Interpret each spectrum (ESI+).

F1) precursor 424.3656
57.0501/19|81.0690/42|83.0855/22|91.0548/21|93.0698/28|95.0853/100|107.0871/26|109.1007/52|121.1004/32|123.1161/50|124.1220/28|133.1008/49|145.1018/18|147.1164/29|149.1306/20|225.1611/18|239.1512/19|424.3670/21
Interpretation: By mass alone: 147.1164 C11H15+, 133.1008 C10H13+, 123.1161 C9H15+, 121.1004 C9H13+, 109.1007 C8H13+, 95.0853 C7H11+, 93.0698 C7H9+, 83.0855 C6H11+, 81.0690 C6H9+. No confident formula. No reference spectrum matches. RT = 1623 s

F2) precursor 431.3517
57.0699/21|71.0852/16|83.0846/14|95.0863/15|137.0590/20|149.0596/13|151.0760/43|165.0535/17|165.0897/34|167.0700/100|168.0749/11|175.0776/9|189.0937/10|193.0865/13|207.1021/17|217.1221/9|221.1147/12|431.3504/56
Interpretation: Ion C28H47O3+, likely [M+H]+ of C28H46O3; structure open. RT = 1627 s.
Candidates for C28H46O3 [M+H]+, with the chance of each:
CC(=CCC1=C(O)C(C)=C(C)C(=O)C1=O)CCCC(C)CCCC(C)CCCC(C)C (0.25)
CC1=C(C)C2=C(CCC(C)(CCCC(C)CCCC(C)CCCC(C)C)O2)C(=O)C1=O (0.19)
2-hexadecyl-2,7,8-trimethyl-3,4-dihydrochromene-5,6-dione, CCCCCCCCCCCCCCCCC1(C)CCC2=C(O1)C(C)=C(C)C(=O)C2=O (0.03)
other (0.53)
Annotated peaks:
431.3504 precursor
217.1221 C14H17O2+
167.0700 C9H11O3+
165.0897 C10H13O2+
165.0535 C9H9O3+
151.0760 C9H11O2+
149.0596 C9H9O2+
137.0590 C8H9O2+
95.0863 C7H11+
83.0846 C6H11+
71.0852 C5H11+
57.0699 C4H9+

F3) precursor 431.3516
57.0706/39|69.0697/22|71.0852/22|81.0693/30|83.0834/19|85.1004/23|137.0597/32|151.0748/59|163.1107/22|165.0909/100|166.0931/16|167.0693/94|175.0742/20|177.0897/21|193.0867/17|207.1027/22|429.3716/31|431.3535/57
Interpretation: Best ion formula, uncertain: C28H47O3+. RT = 1623 s.
Candidates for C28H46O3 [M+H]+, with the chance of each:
CC(=CCC1=C(O)C(C)=C(C)C(=O)C1=O)CCCC(C)CCCC(C)CCCC(C)C (0.09)
CC1=C(C)C2=C(CCC(C)(CCCC(C)CCCC(C)CCCC(C)C)O2)C(=O)C1=O (0.07)
COC1=C(CC=C(C)CCCC(C)CCCC(C)CCCC(C)C)C(=O)C(C)=CC1=O (0.04)
Cc1c(O)cc2c(c1C)OC(C)(CCCC(C)CCCC(C)CCCC(C)C)CC2=O (0.03)
other (0.77)
Annotated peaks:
431.3535 precursor
177.0897 C11H13O2+
175.0742 C11H11O2+
167.0693 C9H11O3+
165.0909 C10H13O2+
163.1107 C11H15O+
151.0748 C9H11O2+
137.0597 C8H9O2+
85.1004 C6H13+
81.0693 C6H9+
71.0852 C5H11+
69.0697 C5H9+
57.0706 C4H9+

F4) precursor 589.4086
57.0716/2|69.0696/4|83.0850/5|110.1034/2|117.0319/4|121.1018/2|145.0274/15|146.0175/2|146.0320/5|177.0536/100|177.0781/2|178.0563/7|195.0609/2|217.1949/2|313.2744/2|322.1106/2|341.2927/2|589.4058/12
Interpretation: Best ion formula, uncertain: C35H57O7+. This scan alone may not settle the call. RT = 1632 s.
Annotated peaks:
589.4058 precursor
177.0536 C10H9O3+
145.0274 C9H5O2+
83.0850 C6H11+

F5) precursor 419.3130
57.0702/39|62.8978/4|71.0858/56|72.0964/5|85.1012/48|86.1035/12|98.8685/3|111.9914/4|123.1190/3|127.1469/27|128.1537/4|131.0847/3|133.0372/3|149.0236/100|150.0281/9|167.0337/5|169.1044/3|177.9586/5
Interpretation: Candidate ion formulas, none certain: C26H43O4+ (score 0.71, explains 52%). If right, neutral C26H42O4, [M+H]+. Under C26H43O4+: main product ions: 167.0337 C8H7O4+, 149.0236 C8H5O3+, 127.1469 C9H19+, 85.1012 C6H13+, 71.0858 C5H11+, 57.0702 C4H9+. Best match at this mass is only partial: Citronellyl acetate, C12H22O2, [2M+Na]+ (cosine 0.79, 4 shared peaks). RT = 1633 s

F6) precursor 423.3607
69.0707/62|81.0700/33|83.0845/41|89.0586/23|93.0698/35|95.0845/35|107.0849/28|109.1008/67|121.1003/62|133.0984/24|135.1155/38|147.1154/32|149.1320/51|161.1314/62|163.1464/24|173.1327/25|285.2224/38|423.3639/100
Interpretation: By mass alone: 173.1327 C13H17+, 161.1314 C12H17+, 149.1320 C11H17+, 121.1003 C9H13+, 109.1008 C8H13+, 107.0849 C8H11+, 93.0698 C7H9+, 81.0700 C6H9+. No confident formula. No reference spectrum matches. RT = 1625 s

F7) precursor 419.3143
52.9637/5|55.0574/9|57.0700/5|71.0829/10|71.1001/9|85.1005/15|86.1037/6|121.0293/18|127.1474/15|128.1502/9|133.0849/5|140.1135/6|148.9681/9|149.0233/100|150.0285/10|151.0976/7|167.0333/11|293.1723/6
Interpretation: Ion C26H43O4+, likely [M+H]+ of C26H42O4; structure open. Likely class: Benzene and substituted derivatives. This scan alone may not settle the call. RT = 1628 s.
Candidates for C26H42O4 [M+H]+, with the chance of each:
Diisononyl phthalate, CC(C)CCCCCCOC(=O)c1ccccc1C(=O)OCCCCCCC(C)C (0.26)
Octyl decyl phthalate, CCCCCCCCCCOC(=O)c1ccccc1C(=O)OCCCCCCCC (0.06)
Dinonyl phthalate, CCCCCCCCCOC(=O)c1ccccc1C(=O)OCCCCCCCCC (0.04)
bis(4,5,5-trimethylhexyl) benzene-1,2-dicarboxylate, CC(CCCOC(=O)c1ccccc1C(=O)OCCCC(C)C(C)(C)C)C(C)(C)C (0.03)
bis(4,5-dimethylheptyl) benzene-1,2-dicarboxylate, CCC(C)C(C)CCCOC(=O)c1ccccc1C(=O)OCCCC(C)C(C)CC (0.03)
other (0.58)
Annotated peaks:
167.0333 C8H7O4+
149.0233 C8H5O3+
127.1474 C9H19+
85.1005 C6H13+
57.0700 C4H9+

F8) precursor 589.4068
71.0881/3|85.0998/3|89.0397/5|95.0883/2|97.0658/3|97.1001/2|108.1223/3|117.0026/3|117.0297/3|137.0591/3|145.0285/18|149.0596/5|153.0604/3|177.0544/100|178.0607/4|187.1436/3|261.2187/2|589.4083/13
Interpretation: Best ion formula, uncertain: C35H57O7+. This scan alone may not settle the call. RT = 1631 s.
Annotated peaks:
589.4083 precursor
177.0544 C10H9O3+
149.0596 C9H9O2+
145.0285 C9H5O2+

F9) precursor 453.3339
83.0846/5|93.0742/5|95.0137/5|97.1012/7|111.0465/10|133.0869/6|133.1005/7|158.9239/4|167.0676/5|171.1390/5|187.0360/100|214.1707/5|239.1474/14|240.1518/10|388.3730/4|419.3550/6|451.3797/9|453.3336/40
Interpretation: Best ion formula, uncertain: C28H46NaO3+. Another ion of the same compound would help confirm this. RT = 1631 s.
Annotated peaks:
453.3336 precursor
187.0360 C9H8NaO3+
167.0676 C7H12NaO3+
133.1005 C10H13+
97.1012 C7H13+
83.0846 C6H11+

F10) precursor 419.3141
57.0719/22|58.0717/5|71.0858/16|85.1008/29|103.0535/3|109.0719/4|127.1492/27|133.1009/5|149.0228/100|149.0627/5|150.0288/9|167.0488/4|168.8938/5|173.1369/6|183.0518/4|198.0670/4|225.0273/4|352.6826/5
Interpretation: Ion C26H43O4+, likely [M+H]+ of C26H42O4; structure open. This scan alone may not settle the call. RT = 1632 s.
Annotated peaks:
167.0488 C12H7O+
149.0228 C8H5O3+
133.1009 C10H13+
85.1008 C6H13+
71.0858 C5H11+

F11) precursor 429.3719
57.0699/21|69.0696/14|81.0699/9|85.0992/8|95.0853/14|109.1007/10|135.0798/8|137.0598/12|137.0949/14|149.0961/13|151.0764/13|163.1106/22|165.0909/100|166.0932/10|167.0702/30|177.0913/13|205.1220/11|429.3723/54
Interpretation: Best ion formula, uncertain: C29H49O2+. RT = 1622 s.
Annotated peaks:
429.3723 precursor
205.1220 C13H17O2+
177.0913 C11H13O2+
165.0909 C10H13O2+
163.1106 C11H15O+
149.0961 C10H13O+
137.0949 C9H13O+
137.0598 C8H9O2+
135.0798 C9H11O+
109.1007 C8H13+
95.0853 C7H11+
81.0699 C6H9+
69.0696 C5H9+
57.0699 C4H9+

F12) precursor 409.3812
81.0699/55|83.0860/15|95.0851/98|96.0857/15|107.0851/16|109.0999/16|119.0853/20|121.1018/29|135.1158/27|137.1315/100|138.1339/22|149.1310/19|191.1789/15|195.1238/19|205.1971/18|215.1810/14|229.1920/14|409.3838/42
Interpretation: Ion formula C30H49+; adduct and structure open. This scan alone may not settle the call. RT = 1627 s.
Annotated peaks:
409.3838 precursor
191.1789 C14H23+
137.1315 C10H17+
135.1158 C10H15+
121.1018 C9H13+
119.0853 C9H11+
107.0851 C8H11+
95.0851 C7H11+
83.0860 C6H11+
81.0699 C6H9+

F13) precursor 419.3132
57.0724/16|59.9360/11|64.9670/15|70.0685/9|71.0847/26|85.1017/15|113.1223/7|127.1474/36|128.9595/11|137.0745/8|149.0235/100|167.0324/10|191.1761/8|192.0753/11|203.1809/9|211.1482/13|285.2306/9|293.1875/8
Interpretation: Ion C26H43O4+, likely [M+H]+ of C26H42O4; structure open. Likely class: Benzene and substituted derivatives. RT = 1628 s.
Candidates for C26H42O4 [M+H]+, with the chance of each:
Diisononyl phthalate, CC(C)CCCCCCOC(=O)c1ccccc1C(=O)OCCCCCCC(C)C (0.29)
Octyl decyl phthalate, CCCCCCCCCCOC(=O)c1ccccc1C(=O)OCCCCCCCC (0.06)
Dinonyl phthalate, CCCCCCCCCOC(=O)c1ccccc1C(=O)OCCCCCCCCC (0.05)
bis(4,5,5-trimethylhexyl) benzene-1,2-dicarboxylate, CC(CCCOC(=O)c1ccccc1C(=O)OCCCC(C)C(C)(C)C)C(C)(C)C (0.03)
bis(4,5-dimethylheptyl) benzene-1,2-dicarboxylate, CCC(C)C(C)CCCOC(=O)c1ccccc1C(=O)OCCCC(C)C(C)CC (0.03)
other (0.54)
Annotated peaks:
211.1482 C16H19+
149.0235 C8H5O3+
127.1474 C9H19+
85.1017 C6H13+
71.0847 C5H11+

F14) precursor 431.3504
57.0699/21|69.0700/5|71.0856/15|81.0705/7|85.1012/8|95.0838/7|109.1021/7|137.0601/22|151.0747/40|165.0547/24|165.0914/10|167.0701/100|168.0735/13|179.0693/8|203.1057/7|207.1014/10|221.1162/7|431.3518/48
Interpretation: Best ion formula, uncertain: C28H47O3+. RT = 1631 s.
Candidates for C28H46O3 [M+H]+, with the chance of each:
CC(=CCC1=C(O)C(C)=C(C)C(=O)C1=O)CCCC(C)CCCC(C)CCCC(C)C (0.09)
CC1=C(C)C2=C(CCC(C)(CCCC(C)CCCC(C)CCCC(C)C)O2)C(=O)C1=O (0.07)
COC1=C(CC=C(C)CCCC(C)CCCC(C)CCCC(C)C)C(=O)C(C)=CC1=O (0.04)
Cc1c(O)cc2c(c1C)OC(C)(CCCC(C)CCCC(C)CCCC(C)C)CC2=O (0.03)
other (0.77)
Annotated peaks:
431.3518 precursor
221.1162 C13H17O3+
207.1014 C12H15O3+
203.1057 C13H15O2+
179.0693 C10H11O3+
167.0701 C9H11O3+
165.0914 C10H13O2+
165.0547 C9H9O3+
151.0747 C9H11O2+
137.0601 C8H9O2+
85.1012 C6H13+
81.0705 C6H9+
71.0856 C5H11+
69.0700 C5H9+
57.0699 C4H9+

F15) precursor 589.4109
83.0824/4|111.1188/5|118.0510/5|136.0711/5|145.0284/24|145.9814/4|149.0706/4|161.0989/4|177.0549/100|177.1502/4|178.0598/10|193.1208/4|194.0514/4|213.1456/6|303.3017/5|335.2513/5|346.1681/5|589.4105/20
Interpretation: Best ion formula, uncertain: C35H57O7+. This scan alone may not settle the call. RT = 1631 s.
Candidates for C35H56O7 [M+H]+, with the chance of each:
COc1cc(C=CC(=O)OCC2COC(=O)CCCCCCCCCCCCCCCCCCCCCO2)ccc1O (0.25)
other (0.75)
Annotated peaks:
589.4105 precursor
177.0549 C10H9O3+
145.0284 C9H5O2+

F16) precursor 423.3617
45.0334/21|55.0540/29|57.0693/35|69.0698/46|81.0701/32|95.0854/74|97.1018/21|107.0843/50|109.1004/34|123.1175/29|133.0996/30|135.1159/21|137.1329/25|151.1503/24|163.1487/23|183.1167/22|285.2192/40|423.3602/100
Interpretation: Best ion formula, uncertain: C30H47O+. RT = 1625 s.
Annotated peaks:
423.3602 precursor
285.2192 C20H29O+
183.1167 C14H15+
163.1487 C12H19+
137.1329 C10H17+
135.1159 C10H15+
123.1175 C9H15+
109.1004 C8H13+
107.0843 C8H11+
97.1018 C7H13+
95.0854 C7H11+
81.0701 C6H9+
69.0698 C5H9+
57.0693 C4H9+
55.0540 C4H7+
45.0334 C2H5O+

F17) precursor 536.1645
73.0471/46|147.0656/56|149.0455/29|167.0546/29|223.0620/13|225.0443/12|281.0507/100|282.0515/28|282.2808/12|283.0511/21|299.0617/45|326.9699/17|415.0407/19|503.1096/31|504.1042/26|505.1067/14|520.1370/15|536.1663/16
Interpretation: By mass alone: 149.0455 C6H5N4O+. No confident formula. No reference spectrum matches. RT = 1621 s

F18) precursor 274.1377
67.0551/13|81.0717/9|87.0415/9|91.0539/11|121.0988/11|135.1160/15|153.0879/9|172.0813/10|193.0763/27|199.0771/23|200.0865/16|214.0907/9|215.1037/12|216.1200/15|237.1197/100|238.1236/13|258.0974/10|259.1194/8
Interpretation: By mass alone: 135.1160 C10H15+, 91.0539 C7H7+. No confident formula. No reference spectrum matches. RT = 1626 s

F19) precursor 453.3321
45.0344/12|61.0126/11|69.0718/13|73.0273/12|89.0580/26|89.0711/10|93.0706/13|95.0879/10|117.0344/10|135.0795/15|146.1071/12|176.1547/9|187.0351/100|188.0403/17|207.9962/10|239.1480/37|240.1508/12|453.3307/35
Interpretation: Best ion formula, uncertain: C30H45O3+. This scan alone may not settle the call. Much of the strong signal is not assigned to this ion. RT = 1622 s

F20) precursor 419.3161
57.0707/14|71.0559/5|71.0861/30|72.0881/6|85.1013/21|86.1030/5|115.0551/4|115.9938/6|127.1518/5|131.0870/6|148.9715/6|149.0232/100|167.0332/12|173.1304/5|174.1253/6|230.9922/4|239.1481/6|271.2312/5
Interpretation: Ion C26H43O4+, likely [M+H]+ of C26H42O4; structure open. Likely class: Benzene and substituted derivatives. This scan alone may not settle the call. RT = 1627 s.
Candidates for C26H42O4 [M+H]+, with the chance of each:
Diisononyl phthalate, CC(C)CCCCCCOC(=O)c1ccccc1C(=O)OCCCCCCC(C)C (0.26)
Octyl decyl phthalate, CCCCCCCCCCOC(=O)c1ccccc1C(=O)OCCCCCCCC (0.06)
Dinonyl phthalate, CCCCCCCCCOC(=O)c1ccccc1C(=O)OCCCCCCCCC (0.04)
bis(4,5,5-trimethylhexyl) benzene-1,2-dicarboxylate, CC(CCCOC(=O)c1ccccc1C(=O)OCCCC(C)C(C)(C)C)C(C)(C)C (0.03)
bis(4,5-dimethylheptyl) benzene-1,2-dicarboxylate, CCC(C)C(C)CCCOC(=O)c1ccccc1C(=O)OCCCC(C)C(C)CC (0.03)
other (0.58)
Annotated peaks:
167.0332 C8H7O4+
149.0232 C8H5O3+
85.1013 C6H13+
71.0861 C5H11+
57.0707 C4H9+

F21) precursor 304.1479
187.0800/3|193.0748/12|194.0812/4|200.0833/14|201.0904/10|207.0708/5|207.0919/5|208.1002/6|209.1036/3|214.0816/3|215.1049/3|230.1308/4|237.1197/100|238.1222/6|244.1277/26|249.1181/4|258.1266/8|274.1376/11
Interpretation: Mass differences fit CH2O to 274.1376, C2H4O2 to 244.1277. No confident formula. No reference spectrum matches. RT = 1626 s

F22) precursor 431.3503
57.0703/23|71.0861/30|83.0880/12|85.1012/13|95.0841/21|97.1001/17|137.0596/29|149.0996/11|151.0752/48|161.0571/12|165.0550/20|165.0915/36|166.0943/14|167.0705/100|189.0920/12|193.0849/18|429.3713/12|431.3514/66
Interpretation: Best ion formula, uncertain: C28H47O3+. RT = 1627 s.
Candidates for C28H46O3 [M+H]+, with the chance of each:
CC1=C(C)C2=C(CCC(C)(CCCC(C)CCCC(C)CCCC(C)C)O2)C(=O)C1=O (0.11)
CC(=CCC1=C(O)C(C)=C(C)C(=O)C1=O)CCCC(C)CCCC(C)CCCC(C)C (0.06)
Cc1c(O)cc2c(c1C)OC(C)(CCCC(C)CCCC(C)CCCC(C)C)CC2=O (0.05)
Cc1c(O)cc2c(c1C=O)OC(C)(CCCC(C)CCCC(C)CCCC(C)C)CC2 (0.03)
other (0.75)
Annotated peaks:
431.3514 precursor
193.0849 C11H13O3+
167.0705 C9H11O3+
165.0915 C10H13O2+
165.0550 C9H9O3+
151.0752 C9H11O2+
137.0596 C8H9O2+
97.1001 C7H13+
85.1012 C6H13+
71.0861 C5H11+
57.0703 C4H9+

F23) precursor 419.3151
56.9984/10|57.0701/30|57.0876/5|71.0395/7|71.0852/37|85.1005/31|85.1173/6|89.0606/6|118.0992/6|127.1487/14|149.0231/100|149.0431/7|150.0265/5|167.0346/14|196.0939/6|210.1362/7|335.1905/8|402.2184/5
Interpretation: Ion C26H43O4+, likely [M+H]+ of C26H42O4; structure open. Likely class: Benzene and substituted derivatives. This scan alone may not settle the call. RT = 1628 s.
Candidates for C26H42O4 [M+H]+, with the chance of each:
Diisononyl phthalate, CC(C)CCCCCCOC(=O)c1ccccc1C(=O)OCCCCCCC(C)C (0.26)
Octyl decyl phthalate, CCCCCCCCCCOC(=O)c1ccccc1C(=O)OCCCCCCCC (0.06)
Dinonyl phthalate, CCCCCCCCCOC(=O)c1ccccc1C(=O)OCCCCCCCCC (0.04)
bis(4,5,5-trimethylhexyl) benzene-1,2-dicarboxylate, CC(CCCOC(=O)c1ccccc1C(=O)OCCCC(C)C(C)(C)C)C(C)(C)C (0.03)
bis(4,5-dimethylheptyl) benzene-1,2-dicarboxylate, CCC(C)C(C)CCCOC(=O)c1ccccc1C(=O)OCCCC(C)C(C)CC (0.03)
other (0.58)
Annotated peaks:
149.0231 C8H5O3+
127.1487 C9H19+
85.1005 C6H13+
71.0852 C5H11+
57.0701 C4H9+

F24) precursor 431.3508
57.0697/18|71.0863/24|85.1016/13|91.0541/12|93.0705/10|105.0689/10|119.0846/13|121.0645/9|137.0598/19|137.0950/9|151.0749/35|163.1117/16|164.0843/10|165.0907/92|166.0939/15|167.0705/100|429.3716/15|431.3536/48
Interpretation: Best ion formula, uncertain: C28H47O3+. RT = 1622 s.
Candidates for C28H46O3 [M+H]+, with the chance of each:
CC(=CCC1=C(O)C(C)=C(C)C(=O)C1=O)CCCC(C)CCCC(C)CCCC(C)C (0.09)
CC1=C(C)C2=C(CCC(C)(CCCC(C)CCCC(C)CCCC(C)C)O2)C(=O)C1=O (0.07)
COC1=C(CC=C(C)CCCC(C)CCCC(C)CCCC(C)C)C(=O)C(C)=CC1=O (0.04)
Cc1c(O)cc2c(c1C)OC(C)(CCCC(C)CCCC(C)CCCC(C)C)CC2=O (0.03)
other (0.77)
Annotated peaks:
431.3536 precursor
167.0705 C9H11O3+
165.0907 C10H13O2+
163.1117 C11H15O+
151.0749 C9H11O2+
137.0950 C9H13O+
137.0598 C8H9O2+
121.0645 C8H9O+
119.0846 C9H11+
105.0689 C8H9+
93.0705 C7H9+
91.0541 C7H7+
85.1016 C6H13+
71.0863 C5H11+
57.0697 C4H9+

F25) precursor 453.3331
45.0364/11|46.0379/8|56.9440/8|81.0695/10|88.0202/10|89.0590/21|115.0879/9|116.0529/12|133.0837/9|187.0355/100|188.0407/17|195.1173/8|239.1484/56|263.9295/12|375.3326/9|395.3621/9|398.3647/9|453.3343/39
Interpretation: Best ion formula, uncertain: C30H45O3+. This scan alone may not settle the call. Much of the strong signal is not assigned to this ion. RT = 1623 s

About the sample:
Species: Nepenthes x ventrata
Instrument: Bruker Daltonics maXis series
Sample metadata: method: concentrated injection, positive mode; extract: polar (methanol buffer); treatment: fed Drosophila melanogaster; material: leaf blade; time: 72 h
Dataset: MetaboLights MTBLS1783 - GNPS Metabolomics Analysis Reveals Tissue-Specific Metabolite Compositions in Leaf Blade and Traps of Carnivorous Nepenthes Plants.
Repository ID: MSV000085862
